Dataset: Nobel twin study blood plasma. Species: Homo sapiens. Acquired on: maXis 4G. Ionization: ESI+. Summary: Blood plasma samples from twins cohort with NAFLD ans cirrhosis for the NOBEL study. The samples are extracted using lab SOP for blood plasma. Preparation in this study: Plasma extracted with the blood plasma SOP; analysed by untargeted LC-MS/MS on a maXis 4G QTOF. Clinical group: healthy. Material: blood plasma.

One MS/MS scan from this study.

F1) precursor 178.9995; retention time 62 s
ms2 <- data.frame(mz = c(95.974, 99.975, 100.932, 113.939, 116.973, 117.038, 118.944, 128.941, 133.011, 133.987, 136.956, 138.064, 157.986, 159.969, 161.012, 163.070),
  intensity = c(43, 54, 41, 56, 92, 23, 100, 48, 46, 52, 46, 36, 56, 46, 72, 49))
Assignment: Likely inorganic or metal-containing ion. Estimated probability 0.65.
